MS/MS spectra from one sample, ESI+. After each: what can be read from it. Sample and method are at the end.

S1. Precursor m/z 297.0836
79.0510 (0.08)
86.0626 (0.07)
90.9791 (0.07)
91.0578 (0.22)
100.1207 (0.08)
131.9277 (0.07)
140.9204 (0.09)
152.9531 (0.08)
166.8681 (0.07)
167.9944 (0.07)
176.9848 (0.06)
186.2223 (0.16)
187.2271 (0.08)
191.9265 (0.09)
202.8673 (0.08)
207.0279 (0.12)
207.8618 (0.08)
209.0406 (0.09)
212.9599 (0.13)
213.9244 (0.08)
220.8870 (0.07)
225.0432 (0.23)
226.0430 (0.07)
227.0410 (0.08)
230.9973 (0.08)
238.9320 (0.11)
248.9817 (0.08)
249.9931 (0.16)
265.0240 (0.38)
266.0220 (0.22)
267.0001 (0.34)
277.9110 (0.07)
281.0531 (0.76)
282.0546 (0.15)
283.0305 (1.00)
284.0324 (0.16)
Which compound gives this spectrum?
Likely siloxane background ion. This scan alone may not settle the call. Eluted at 6.0 min.

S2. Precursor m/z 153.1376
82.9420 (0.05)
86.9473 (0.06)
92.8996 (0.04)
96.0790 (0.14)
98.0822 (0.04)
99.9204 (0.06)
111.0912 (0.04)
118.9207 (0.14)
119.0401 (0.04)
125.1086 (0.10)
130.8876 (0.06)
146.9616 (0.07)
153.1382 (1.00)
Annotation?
Best ion formula, uncertain: C9H17N2+. This scan alone may not settle the call. Eluted at 6.0 min.

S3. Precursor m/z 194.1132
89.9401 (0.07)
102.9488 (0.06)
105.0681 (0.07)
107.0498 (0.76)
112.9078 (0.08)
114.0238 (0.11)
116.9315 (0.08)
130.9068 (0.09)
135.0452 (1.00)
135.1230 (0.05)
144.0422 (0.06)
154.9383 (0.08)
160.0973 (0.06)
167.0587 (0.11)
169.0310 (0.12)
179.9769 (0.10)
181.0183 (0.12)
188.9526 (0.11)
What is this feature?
Formula: undetermined. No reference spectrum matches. Eluted at 6.0 min.

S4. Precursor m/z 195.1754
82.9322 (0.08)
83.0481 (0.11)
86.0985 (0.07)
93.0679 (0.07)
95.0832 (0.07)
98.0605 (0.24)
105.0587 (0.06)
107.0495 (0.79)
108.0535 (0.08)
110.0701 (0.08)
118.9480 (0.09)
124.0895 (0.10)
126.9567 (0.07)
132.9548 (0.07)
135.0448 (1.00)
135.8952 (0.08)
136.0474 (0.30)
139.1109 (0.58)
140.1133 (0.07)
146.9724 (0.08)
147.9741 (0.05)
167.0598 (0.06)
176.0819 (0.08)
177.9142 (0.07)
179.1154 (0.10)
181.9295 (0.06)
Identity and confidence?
C13H23O+; most likely C13H22O as [M+H]+. No structure assigned. Some main peaks are unassigned, so the spectrum may be mixed. Eluted at 6.2 min.

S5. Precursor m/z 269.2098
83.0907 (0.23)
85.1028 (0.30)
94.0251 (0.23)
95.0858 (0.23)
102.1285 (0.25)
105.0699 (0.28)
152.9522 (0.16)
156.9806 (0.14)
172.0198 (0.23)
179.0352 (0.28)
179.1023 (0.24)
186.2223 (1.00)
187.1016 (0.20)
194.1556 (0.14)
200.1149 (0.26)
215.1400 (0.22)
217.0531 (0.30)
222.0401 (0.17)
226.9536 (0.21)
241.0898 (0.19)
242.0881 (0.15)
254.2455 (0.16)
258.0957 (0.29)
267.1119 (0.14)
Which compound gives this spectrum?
Low-mass fragments fit 102.1285 C6H16N+, 95.0858 C7H11+. Formula: undetermined. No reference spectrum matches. Eluted at 6.3 min.

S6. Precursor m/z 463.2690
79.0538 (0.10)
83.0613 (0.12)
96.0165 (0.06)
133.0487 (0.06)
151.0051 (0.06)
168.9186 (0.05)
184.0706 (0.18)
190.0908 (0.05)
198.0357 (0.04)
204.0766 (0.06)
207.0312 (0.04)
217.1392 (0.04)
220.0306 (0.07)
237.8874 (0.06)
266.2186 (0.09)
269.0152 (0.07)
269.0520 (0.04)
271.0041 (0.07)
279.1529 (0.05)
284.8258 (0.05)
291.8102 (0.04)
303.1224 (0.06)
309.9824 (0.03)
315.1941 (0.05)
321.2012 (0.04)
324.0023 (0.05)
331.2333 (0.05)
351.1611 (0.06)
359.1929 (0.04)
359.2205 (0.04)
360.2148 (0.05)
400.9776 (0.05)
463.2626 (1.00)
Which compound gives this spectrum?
Low-mass fragments fit 83.0613 C4H7N2+, 79.0538 C6H7+. Formula: undetermined. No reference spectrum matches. Eluted at 6.5 min.

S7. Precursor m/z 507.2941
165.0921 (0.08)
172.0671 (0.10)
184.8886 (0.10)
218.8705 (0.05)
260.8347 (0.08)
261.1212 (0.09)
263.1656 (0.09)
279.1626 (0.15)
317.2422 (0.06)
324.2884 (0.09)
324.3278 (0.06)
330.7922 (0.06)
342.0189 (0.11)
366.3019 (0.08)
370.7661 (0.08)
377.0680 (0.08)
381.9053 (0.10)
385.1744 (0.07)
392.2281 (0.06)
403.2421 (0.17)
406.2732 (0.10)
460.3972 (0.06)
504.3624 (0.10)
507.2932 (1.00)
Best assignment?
Best ion formula, uncertain: C26H44NaO8+. This scan alone may not settle the call. Eluted at 6.5 min.

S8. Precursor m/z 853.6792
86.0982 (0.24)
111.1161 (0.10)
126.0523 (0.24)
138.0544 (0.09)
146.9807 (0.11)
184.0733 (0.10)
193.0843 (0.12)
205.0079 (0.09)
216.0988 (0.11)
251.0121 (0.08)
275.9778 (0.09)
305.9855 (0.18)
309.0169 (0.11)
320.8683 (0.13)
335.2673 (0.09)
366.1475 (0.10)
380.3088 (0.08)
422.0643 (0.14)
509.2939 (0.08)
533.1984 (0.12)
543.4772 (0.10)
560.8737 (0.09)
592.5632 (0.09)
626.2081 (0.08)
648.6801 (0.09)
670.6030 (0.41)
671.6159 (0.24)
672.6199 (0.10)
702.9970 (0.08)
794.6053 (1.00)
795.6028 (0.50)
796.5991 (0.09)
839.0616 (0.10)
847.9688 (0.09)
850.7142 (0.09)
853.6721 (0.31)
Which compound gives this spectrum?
Probably SM 42:1;O3, C47H95N2O7P, as [M+Na]+. This scan alone may not settle the call. Eluted at 6.5 min.
Assigned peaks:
  111.1161 = C8H15+
  126.0523 = C4H9NNaO2+
  138.0544 = C7H8NO2+
  193.0843 = C9H14NaO3+
  794.6053 = C44H86NNaO7P+
  795.6028 = C43H85N2NaO7P+
  853.6721 = C47H95N2NaO7P+ (precursor)

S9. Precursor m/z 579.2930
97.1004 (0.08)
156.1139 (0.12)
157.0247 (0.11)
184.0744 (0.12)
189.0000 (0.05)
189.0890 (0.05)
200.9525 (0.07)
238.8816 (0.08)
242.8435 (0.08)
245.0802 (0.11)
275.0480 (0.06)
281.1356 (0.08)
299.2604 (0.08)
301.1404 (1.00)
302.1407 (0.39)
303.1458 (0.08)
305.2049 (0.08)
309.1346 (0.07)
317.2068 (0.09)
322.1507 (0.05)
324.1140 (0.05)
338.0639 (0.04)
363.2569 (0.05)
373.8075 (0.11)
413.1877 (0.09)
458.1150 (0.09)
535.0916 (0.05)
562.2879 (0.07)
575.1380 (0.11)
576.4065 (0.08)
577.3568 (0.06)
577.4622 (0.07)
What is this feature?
Best ion formula, uncertain: C32H44NaO8+. Eluted at 6.5 min.
Assigned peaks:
  97.1004 = C7H13+
  189.0000 = C4H6NaO7+
  189.0890 = C10H14NaO2+
  245.0802 = C14H13O4+
  281.1356 = C13H22NaO5+
  301.1404 = C16H22NaO4+
  309.1346 = C16H21O6+
  317.2068 = C18H30NaO3+

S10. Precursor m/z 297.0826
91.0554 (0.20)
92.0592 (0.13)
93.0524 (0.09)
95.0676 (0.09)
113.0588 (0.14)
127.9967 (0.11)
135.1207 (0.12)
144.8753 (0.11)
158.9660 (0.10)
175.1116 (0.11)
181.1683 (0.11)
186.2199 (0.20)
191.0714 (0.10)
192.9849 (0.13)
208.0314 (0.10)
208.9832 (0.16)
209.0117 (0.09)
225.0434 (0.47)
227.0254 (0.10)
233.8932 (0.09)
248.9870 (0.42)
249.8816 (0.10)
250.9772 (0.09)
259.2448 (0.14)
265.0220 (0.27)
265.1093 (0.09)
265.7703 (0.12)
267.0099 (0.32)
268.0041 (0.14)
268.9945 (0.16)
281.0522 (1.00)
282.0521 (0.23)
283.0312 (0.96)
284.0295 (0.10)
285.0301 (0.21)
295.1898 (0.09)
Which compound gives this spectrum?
Likely siloxane background ion. This scan alone may not settle the call. Eluted at 6.5 min.

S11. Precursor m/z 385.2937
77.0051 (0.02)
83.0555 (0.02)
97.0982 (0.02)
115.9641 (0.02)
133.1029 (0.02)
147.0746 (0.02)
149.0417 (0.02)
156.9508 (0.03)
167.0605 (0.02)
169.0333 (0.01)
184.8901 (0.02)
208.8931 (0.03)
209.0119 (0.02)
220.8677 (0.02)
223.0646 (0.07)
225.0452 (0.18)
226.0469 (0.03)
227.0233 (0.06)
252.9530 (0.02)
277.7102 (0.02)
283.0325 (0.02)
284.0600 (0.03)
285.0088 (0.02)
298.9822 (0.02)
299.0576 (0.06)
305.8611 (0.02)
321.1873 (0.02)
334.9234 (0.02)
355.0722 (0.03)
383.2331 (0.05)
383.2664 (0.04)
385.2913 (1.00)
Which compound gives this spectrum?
Likely siloxane background ion. This scan alone may not settle the call. Eluted at 6.6 min.

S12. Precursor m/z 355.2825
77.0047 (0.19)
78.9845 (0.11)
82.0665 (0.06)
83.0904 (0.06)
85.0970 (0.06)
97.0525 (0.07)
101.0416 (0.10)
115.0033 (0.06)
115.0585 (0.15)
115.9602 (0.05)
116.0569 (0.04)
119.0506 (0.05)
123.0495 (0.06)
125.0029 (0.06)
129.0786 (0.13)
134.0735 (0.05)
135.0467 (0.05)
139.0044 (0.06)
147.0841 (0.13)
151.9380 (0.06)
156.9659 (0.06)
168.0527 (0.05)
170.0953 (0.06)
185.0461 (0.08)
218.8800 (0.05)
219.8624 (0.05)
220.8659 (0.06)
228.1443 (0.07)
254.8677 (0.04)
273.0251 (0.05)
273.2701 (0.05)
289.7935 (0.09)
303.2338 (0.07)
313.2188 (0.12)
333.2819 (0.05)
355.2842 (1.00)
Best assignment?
Best ion formula, uncertain: C21H39O4+. This scan alone may not settle the call. Eluted at 6.7 min.

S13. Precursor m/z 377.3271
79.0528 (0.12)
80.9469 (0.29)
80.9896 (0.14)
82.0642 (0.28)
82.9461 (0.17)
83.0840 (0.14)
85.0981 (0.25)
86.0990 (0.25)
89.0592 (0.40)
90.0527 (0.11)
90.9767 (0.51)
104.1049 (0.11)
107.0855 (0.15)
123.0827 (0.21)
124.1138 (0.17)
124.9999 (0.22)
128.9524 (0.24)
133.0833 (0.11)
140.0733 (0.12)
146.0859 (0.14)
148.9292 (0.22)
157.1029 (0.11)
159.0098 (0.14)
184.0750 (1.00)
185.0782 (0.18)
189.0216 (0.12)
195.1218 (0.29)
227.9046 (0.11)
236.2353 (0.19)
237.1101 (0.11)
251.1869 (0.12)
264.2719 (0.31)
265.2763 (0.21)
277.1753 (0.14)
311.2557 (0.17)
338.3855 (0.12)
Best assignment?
Low-mass fragments fit 107.0855 C8H11+, 89.0592 C4H9O2+, 82.0642 C5H8N+. Commonly read as 89.0592 (polyethylene glycol unit), though other structures fit. Formula: undetermined. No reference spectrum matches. Eluted at 6.7 min.

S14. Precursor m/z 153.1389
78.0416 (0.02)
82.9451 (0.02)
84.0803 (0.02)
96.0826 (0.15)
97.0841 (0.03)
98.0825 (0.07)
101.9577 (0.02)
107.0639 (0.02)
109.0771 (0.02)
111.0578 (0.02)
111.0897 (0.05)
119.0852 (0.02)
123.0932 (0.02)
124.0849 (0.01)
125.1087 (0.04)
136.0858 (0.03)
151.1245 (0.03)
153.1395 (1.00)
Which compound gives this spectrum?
Ion formula C9H17N2+; adduct and structure open. Eluted at 6.7 min.

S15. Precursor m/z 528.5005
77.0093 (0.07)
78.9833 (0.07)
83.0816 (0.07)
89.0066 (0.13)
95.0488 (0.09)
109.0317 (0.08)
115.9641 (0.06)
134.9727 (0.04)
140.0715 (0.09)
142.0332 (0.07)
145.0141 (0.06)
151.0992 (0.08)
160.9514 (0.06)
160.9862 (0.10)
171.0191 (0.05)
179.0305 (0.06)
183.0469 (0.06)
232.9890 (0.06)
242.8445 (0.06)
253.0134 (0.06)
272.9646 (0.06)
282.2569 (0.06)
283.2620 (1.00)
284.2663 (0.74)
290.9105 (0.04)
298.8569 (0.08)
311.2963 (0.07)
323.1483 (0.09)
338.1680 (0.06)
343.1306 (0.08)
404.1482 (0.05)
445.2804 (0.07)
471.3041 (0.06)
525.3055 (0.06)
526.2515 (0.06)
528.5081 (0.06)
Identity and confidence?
Ion formula C32H66NO4+; adduct and structure open. This scan alone may not settle the call. Eluted at 6.8 min.
Assigned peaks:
  95.0488 = C6H7O+
  283.2620 = C18H35O2+

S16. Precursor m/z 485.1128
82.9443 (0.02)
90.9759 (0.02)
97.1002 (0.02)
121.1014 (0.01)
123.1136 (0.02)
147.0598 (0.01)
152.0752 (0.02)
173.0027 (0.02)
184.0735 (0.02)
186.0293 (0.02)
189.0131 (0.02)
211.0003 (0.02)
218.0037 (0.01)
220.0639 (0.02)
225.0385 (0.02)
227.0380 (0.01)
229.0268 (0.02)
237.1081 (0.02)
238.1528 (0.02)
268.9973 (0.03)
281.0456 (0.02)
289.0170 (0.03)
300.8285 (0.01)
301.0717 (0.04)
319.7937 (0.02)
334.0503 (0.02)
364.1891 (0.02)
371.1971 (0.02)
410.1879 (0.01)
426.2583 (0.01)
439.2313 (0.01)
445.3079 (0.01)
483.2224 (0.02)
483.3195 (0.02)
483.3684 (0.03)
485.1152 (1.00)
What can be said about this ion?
Low-mass fragments fit 121.1014 C9H13+, 97.1002 C7H13+. Formula: undetermined. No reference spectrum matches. Eluted at 6.8 min.

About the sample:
MS platform: maXis
Study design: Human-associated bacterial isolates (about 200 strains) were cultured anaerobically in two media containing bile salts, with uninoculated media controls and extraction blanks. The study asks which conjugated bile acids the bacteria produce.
This injection: method: polar C18 reverse phase, positive ESI, maXis Q-ToF; run type: blank
Title: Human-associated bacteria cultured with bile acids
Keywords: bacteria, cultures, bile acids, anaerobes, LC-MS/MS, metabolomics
